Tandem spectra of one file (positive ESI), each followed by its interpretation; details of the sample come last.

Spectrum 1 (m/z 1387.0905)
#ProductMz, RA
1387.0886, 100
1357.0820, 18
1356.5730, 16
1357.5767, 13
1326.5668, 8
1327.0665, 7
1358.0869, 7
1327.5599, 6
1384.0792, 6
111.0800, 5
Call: Neutral losses: CH2O to 1357.0820, C2H4O2 to 1327.0665. Eluted at 481 s.

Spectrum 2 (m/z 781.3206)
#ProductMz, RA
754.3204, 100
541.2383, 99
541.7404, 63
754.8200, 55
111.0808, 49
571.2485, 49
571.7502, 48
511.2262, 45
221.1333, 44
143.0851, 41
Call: By mass alone: 143.0851 C11H11+, 111.0808 C7H11O+. Eluted at 431 s.

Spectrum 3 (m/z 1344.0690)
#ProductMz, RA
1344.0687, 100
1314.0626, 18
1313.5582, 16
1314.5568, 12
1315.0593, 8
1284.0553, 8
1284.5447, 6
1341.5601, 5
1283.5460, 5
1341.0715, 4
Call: No annotation. Eluted at 480 s.

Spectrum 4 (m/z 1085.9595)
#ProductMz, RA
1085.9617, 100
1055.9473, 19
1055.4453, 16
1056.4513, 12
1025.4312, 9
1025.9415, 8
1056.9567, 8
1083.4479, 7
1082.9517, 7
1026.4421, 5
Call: Neutral losses: CH2O to 1055.9473, C2H4O2 to 1025.9415. Eluted at 460 s.

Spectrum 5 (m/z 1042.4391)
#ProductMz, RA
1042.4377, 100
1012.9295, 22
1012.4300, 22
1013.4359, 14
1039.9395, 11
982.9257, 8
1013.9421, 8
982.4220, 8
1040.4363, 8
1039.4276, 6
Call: Neutral losses: CH2O to 1012.4300. Eluted at 455 s.

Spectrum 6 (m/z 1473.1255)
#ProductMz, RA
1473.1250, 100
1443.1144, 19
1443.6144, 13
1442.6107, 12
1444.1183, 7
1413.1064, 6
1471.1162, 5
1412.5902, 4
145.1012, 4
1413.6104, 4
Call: Neutral losses: CH2O to 1443.1144, C2H4O2 to 1413.1064. By mass alone: 145.1012 C11H13+. Eluted at 486 s.

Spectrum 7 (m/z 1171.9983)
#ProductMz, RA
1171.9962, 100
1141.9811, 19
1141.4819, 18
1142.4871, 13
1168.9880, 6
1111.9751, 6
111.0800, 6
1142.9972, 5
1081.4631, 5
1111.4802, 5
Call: Neutral losses: CH2O to 1141.9811, C2H4O2 to 1111.9751. Eluted at 467 s.

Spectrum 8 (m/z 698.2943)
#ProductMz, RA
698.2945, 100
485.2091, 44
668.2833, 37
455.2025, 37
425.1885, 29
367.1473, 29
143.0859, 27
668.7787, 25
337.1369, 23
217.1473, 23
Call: Neutral losses: CH2O to 668.2833. By mass alone: 143.0859 C11H11+. Eluted at 418 s.

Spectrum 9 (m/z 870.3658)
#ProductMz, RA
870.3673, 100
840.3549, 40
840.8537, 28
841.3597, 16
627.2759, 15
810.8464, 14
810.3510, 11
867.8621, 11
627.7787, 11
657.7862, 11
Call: Neutral losses: CH2O to 840.3549. Eluted at 441 s.

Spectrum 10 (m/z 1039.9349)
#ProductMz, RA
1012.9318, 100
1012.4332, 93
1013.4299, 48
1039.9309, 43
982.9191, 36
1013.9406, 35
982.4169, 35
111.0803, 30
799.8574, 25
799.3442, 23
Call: Unknown. Eluted at 457 s.

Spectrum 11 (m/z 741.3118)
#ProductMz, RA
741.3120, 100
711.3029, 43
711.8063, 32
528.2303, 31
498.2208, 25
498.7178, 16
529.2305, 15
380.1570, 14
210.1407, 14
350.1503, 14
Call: Neutral losses: CH2O to 711.3029. Eluted at 423 s.

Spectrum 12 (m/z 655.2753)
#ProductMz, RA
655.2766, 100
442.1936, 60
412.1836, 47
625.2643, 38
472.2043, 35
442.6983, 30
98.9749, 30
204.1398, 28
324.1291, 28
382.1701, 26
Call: Neutral losses: CH2O to 625.2643. Eluted at 413 s.

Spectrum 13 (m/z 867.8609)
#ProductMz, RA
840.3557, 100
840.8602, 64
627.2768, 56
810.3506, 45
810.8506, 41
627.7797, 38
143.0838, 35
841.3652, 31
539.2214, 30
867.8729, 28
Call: Not annotated. Eluted at 439 s.

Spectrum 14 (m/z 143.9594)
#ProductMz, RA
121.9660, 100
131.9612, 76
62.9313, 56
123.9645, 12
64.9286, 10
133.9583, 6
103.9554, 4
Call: Likely inorganic or metal-containing ion. Confidence 0.80. Eluted at 601 s.

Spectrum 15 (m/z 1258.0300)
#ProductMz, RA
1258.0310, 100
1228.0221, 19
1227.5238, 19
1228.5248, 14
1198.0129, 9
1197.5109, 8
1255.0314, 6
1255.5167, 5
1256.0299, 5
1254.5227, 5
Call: Neutral losses: CH2O to 1228.0221. Eluted at 473 s.

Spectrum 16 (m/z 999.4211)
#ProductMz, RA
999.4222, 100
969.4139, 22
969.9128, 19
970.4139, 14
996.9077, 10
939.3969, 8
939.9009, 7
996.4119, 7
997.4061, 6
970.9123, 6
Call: Neutral losses: C2H4O2 to 939.3969. Eluted at 452 s.

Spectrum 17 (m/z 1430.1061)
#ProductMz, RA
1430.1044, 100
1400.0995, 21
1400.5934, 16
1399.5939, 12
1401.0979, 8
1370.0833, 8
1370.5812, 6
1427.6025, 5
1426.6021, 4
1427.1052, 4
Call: Neutral losses: CH2O to 1400.0995, C2H4O2 to 1370.0833. Eluted at 485 s.

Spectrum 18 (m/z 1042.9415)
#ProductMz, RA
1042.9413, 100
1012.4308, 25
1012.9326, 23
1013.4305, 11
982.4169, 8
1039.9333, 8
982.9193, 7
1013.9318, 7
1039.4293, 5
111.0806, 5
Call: Neutral losses: CH2O to 1012.9326, C2H4O2 to 982.9193. By mass alone: 111.0806 C7H11O+. Eluted at 457 s.

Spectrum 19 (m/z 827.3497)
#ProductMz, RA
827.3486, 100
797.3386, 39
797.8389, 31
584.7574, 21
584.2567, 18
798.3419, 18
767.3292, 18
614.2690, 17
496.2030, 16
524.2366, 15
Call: Neutral losses: CH2O to 797.3386, C2H4O2 to 767.3292. Eluted at 436 s.

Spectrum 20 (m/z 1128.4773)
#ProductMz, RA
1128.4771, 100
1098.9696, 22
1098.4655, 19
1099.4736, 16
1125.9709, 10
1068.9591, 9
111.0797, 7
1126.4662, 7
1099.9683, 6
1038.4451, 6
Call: Neutral losses: CH2O to 1098.4655. Eluted at 463 s.

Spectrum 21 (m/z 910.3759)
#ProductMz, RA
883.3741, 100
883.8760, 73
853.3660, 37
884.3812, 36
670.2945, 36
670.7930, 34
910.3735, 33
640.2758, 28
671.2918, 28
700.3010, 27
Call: Not annotated. Eluted at 444 s.

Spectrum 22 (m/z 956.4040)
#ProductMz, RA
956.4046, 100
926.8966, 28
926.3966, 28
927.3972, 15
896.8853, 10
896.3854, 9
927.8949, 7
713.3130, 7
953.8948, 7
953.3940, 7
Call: Neutral losses: C2H4O2 to 896.3854. Eluted at 449 s.

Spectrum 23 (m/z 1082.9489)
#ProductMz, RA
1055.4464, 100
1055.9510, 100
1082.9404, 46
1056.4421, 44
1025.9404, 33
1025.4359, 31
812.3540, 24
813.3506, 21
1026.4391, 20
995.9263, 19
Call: Not annotated. Eluted at 459 s.

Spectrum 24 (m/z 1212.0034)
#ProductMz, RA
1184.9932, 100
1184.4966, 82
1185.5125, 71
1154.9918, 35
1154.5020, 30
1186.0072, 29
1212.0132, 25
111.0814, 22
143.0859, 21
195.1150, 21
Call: Neutral losses: HCN to 1184.9932. By mass alone: 143.0859 C11H11+. Eluted at 473 s.

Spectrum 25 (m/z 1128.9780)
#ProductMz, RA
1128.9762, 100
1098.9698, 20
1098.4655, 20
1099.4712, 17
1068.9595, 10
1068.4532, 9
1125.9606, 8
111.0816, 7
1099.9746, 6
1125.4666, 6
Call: Neutral losses: CH2O to 1098.9698, C2H4O2 to 1068.9595. Eluted at 462 s.

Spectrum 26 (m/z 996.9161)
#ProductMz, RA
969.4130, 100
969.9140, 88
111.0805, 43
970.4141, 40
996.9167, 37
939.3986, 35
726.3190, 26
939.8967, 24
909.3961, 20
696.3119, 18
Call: No annotation. Eluted at 454 s.

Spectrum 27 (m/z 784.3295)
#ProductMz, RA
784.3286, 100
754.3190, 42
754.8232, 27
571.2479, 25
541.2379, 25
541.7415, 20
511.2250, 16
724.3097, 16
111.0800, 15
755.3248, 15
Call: Neutral losses: CH2O to 754.3190, C2H4O2 to 724.3097. Eluted at 431 s.

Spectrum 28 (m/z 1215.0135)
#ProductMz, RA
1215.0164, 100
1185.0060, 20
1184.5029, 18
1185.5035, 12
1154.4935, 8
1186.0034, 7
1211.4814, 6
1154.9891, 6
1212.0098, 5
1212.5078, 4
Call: Neutral losses: CH2O to 1185.0060, C2H4O2 to 1154.9891. Eluted at 469 s.

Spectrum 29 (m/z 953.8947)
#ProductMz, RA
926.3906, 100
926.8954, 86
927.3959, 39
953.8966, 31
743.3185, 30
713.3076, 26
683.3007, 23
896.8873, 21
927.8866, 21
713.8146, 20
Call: No confident match or formula. Eluted at 448 s.

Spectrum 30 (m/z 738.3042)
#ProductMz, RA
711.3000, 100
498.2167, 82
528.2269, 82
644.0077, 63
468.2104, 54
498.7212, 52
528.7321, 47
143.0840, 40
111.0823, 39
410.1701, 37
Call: No confident match or formula. Eluted at 424 s.

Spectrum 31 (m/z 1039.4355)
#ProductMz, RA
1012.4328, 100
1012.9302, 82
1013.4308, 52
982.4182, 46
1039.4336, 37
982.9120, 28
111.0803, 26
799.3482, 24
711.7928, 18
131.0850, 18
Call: By mass alone: 131.0850 C10H11+. Eluted at 455 s.

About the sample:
Source given for the study: food metagenome
Acquired on: maXis
Material: food
Extract: ethanol-water
Method: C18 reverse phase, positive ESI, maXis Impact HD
Project: GFOP - Food - Plate1-26;28
